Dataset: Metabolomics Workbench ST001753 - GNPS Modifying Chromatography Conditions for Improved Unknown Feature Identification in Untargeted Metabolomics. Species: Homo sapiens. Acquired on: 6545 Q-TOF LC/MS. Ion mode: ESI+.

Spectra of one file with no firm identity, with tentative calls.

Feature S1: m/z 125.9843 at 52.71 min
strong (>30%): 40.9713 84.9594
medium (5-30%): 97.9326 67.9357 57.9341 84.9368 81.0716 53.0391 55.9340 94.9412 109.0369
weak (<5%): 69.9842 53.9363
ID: Reads as inorganic or metal-containing ion.

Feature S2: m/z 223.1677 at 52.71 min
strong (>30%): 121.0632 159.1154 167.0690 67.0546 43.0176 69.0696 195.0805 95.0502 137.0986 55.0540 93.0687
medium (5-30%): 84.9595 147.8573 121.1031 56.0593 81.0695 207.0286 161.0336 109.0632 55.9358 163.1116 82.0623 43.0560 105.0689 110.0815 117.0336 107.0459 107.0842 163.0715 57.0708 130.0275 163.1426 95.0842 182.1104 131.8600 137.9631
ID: Tentative composition C14H23O2+. The call may need more than this one scan. Much of the strong signal is not assigned to this ion.

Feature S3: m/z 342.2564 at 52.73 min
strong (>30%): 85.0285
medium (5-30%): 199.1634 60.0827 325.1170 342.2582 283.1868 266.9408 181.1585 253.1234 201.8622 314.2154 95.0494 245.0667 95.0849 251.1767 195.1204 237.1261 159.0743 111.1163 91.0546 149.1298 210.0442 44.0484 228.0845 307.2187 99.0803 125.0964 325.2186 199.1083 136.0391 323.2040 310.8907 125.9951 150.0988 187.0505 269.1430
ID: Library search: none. No formula scored well. Mass differences fit H2O + NH3 to 307.2187. Small ions: 111.1163 C8H15+, 95.0849 C7H11+, 91.0546 C7H7+, 85.0285 C4H5O2+, 44.0484 C2H6N+. Commonly read as 85.0285 (the acylcarnitine marker), though other structures fit.

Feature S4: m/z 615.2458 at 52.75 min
strong (>30%): 615.2435 [C33H35N4O8+ (precursor)] 597.2351 [C33H33N4O7+ loss of H2O]
medium (5-30%): 301.1178 [C16H17N2O4+] 440.3334 329.1108 524.2006 [C27H30N3O8+ loss of C6H5N] 285.1198 [C11H17N4O5+] 241.0944 323.1197 598.2359 422.3192 465.1762 [C24H25N4O6+] 255.1163 [C20H15+] 424.3300 542.2034 [C31H30N2O7+•] 607.2431 81.0697 [C6H9+] 314.0919 [C19H12N3O2+] 284.1104 480.1736 323.1419 [C24H19O+] 525.2025 569.1802 [C31H27N3O8+•] 482.3416 118.9904 439.1584 [C22H23N4O6+] 283.1057 [C16H15N2O3+] 555.2162 154.9902 525.0635 437.2450 240.0614 [C9H10N3O5+] 300.1370 [C21H18NO+] 85.0263 85.0636 483.2915
ID: Tentative composition C33H35N4O8+.

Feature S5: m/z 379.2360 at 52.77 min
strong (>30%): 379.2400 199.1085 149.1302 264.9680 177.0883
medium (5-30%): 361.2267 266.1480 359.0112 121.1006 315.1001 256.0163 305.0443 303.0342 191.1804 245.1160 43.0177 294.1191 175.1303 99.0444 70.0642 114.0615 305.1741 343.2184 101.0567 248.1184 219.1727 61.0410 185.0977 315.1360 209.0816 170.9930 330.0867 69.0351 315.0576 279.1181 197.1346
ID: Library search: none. No formula scored well. Mass differences fit H2O to 361.2267. Small ions: 121.1006 C9H13+, 70.0642 C4H8N+, 43.0177 C2H3O+. Commonly read as 70.0642 (proline immonium), though other structures fit.

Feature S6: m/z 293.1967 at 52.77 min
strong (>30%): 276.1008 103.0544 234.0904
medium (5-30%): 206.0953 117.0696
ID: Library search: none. No formula scored well. Small ions: 117.0696 C9H9+, 103.0544 C8H7+.

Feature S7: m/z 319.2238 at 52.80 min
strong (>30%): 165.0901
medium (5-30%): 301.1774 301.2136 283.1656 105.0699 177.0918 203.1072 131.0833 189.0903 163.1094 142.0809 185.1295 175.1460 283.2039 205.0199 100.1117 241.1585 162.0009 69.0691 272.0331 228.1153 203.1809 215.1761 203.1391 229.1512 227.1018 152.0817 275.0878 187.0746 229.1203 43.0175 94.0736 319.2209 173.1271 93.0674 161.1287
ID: Tentative composition C15H31N2O5+. The call may need more than this one scan. Much of the strong signal is not assigned to this ion.

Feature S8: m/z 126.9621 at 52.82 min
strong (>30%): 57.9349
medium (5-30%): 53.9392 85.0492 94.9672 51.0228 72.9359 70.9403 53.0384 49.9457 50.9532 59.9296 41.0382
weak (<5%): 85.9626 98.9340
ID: Reads as inorganic or metal-containing ion.

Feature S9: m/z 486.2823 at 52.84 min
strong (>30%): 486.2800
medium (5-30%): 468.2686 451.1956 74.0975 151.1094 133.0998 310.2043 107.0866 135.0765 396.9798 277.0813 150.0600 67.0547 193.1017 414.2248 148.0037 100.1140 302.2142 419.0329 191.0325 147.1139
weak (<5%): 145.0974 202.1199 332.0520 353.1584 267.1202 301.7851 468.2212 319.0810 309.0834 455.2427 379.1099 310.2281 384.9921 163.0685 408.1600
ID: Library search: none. No formula scored well. Mass differences fit H2O to 468.2686. Small ions: 107.0866 C8H11+, 74.0975 C4H12N+, 67.0547 C5H7+.

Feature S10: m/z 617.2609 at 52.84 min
strong (>30%): 299.1376 [C17H19N2O3+]
medium (5-30%): 599.2426 617.2556 [C33H37N4O8+ (precursor)] 319.1330 [C21H19O3+] 301.1169 [C16H17N2O4+] 331.1232 427.1445 300.1396 607.7375 273.1153 313.1115 [C12H17N4O6+] 405.2472 283.1011 323.1777 [C25H23+] 269.2227 549.3331 553.1121 231.1160 [C18H15+] 300.1115 [C19H14N3O+] 289.1130 [C10H17N4O6+] 87.0424 600.2639 253.1285 369.2207 157.0872 330.1174 [C14H20NO8+] 332.0534 441.2896 [C30H37N2O+] 61.0408 285.1183 [C11H17N4O5+] 445.2266 516.0016 325.1125 [C13H17N4O6+] 509.0298
weak (<5%): 597.2230 123.0421
ID: Tentative composition C33H37N4O8+. Class: Tetrapyrroles and derivatives.

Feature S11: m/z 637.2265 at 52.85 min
strong (>30%): 637.2255 [C32H38NaO12+ (precursor)] 537.2064 [C28H34NaO9+]
medium (5-30%): 619.2163 [C32H36NaO11+ loss of H2O] 519.1945 [C28H32NaO8+] 295.1010 154.0868 220.0945 351.0912 55.0536 [C4H7+] 113.0593 [C6H9O2+] 339.0970 [C21H16NaO3+] 571.0727 602.2015 161.0357 351.1105 316.0732 [C20H12O4+•] 414.1436 [C24H23NaO5+•] 576.2153 409.1791 [C26H26NaO3+] 414.1741 350.0256 620.2161
weak (<5%): 337.1152 322.1201 [C20H18O4+•] 520.2149 307.1008 532.6157 345.0894 344.1524 293.0320 601.2047 344.0652 459.3021 546.1904 [C31H30O9+•] 225.0968 [C8H17O7+] 315.1250
ID: Tentative composition C32H38NaO12+.

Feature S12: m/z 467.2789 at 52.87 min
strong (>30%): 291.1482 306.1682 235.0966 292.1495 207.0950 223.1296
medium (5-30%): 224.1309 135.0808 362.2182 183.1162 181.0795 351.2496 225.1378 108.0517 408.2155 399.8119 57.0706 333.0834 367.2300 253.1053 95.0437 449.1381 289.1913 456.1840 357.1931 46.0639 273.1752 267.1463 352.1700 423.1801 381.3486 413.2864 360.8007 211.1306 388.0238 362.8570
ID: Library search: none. No formula scored well. Small ions: 135.0808 C9H11O+, 57.0706 C4H9+, 46.0639 C2H8N+.

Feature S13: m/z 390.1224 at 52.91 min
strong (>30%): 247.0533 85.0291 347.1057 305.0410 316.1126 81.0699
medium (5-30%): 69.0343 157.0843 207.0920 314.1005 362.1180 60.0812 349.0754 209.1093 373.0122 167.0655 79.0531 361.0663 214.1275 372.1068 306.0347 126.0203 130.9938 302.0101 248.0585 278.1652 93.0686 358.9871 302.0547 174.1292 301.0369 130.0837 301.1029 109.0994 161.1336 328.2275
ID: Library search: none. No formula scored well. Small ions: 85.0291 C4H5O2+, 81.0699 C6H9+, 69.0343 C4H5O+, 60.0812 C3H10N+. Commonly read as 85.0291 (the acylcarnitine marker), though other structures fit.

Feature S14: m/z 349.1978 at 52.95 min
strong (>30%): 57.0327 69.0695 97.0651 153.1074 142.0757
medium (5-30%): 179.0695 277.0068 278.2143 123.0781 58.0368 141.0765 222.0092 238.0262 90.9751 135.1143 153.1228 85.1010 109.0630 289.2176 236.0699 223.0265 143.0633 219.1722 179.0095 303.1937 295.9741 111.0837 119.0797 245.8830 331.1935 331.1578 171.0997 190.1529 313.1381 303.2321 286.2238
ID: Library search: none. No formula scored well. Small ions: 85.1010 C6H13+, 69.0695 C5H9+, 57.0327 C3H5O+.

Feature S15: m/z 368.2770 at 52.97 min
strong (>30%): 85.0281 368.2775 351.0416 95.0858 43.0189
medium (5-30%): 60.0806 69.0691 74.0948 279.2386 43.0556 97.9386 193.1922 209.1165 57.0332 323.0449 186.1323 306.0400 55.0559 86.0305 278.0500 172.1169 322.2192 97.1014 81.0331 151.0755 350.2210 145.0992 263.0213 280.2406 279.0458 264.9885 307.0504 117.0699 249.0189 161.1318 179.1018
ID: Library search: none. No formula scored well. Small ions: 161.1318 C12H17+, 117.0699 C9H9+, 97.1014 C7H13+, 95.0858 C7H11+, 85.0281 C4H5O2+, 69.0691 C5H9+, 60.0806 C3H10N+, 57.0332 C3H5O+, 43.0189 C2H3O+. Commonly read as 85.0281 (the acylcarnitine marker), though other structures fit.

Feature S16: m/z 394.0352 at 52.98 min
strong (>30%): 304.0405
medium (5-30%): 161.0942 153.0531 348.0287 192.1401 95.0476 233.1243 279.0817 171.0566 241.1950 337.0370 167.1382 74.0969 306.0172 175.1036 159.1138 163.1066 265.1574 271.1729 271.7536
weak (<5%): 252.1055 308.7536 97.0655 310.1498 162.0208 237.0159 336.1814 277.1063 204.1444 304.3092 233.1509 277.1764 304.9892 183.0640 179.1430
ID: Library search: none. No formula scored well. Mass differences fit CH2O2 to 348.0287. Small ions: 163.1066 C6H15N2O3+, 74.0969 C4H12N+.
